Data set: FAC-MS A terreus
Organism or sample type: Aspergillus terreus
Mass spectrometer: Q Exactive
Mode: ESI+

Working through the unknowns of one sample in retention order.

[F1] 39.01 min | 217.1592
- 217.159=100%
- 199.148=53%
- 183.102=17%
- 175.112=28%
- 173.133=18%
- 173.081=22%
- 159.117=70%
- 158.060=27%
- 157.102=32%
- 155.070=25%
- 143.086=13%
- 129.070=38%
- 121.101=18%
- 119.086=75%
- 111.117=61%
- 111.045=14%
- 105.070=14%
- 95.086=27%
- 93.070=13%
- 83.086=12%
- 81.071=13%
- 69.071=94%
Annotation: Small ions: 173.133 C13H17+, 159.117 C12H15+, 157.102 C12H13+, 143.086 C11H11+, 129.070 C10H9+, 121.101 C9H13+, 119.086 C9H11+, 111.117 C8H15+, 105.070 C8H9+, 95.086 C7H11+, 93.070 C7H9+, 83.086 C6H11+.

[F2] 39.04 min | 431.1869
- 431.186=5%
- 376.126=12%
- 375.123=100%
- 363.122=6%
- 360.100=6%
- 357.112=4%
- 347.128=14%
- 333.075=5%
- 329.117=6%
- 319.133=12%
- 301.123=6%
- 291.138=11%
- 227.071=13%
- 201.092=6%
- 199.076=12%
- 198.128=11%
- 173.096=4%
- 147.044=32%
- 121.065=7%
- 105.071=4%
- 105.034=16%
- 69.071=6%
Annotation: Small ions: 121.065 C8H9O+.

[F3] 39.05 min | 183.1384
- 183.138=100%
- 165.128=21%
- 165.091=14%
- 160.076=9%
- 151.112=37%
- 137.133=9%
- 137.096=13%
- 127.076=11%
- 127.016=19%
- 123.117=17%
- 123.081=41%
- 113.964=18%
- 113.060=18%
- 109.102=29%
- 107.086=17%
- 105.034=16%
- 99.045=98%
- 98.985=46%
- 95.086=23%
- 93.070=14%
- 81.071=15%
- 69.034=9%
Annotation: Small ions: 165.128 C11H17O+, 151.112 C10H15O+, 137.133 C10H17+, 137.096 C9H13O+, 127.076 C7H11O2+, 123.117 C9H15+, 123.081 C8H11O+, 113.060 C6H9O2+, 109.102 C8H13+, 107.086 C8H11+, 99.045 C5H7O2+, 95.086 C7H11+, 93.070 C7H9+.

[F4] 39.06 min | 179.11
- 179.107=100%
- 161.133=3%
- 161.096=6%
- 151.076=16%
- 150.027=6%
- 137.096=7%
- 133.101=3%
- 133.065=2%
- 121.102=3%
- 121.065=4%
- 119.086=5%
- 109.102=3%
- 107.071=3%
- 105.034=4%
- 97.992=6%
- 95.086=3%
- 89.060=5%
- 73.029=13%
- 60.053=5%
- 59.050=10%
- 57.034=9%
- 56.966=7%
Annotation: No confident match or formula.

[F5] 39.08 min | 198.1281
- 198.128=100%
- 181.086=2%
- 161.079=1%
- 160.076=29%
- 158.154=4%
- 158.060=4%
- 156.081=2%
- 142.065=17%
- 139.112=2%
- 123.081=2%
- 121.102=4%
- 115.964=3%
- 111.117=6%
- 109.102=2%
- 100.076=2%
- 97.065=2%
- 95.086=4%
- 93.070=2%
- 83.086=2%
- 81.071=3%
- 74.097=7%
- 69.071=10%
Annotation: Small ions: 156.081 C11H10N+, 142.065 C10H8N+, 93.070 C7H9+.

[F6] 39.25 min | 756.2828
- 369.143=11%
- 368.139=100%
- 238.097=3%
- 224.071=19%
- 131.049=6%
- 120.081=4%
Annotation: Not annotated.

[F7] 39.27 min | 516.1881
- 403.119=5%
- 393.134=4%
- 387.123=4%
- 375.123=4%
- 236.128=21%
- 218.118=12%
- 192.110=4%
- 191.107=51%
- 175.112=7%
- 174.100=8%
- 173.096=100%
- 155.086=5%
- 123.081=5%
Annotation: Small ions: 155.086 C12H11+.

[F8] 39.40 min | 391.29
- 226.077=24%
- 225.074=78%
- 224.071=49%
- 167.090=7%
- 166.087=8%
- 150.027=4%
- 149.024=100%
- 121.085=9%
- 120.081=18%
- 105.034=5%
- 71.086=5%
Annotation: Small ions: 166.087 C9H12NO2+, 120.081 C8H10N+.
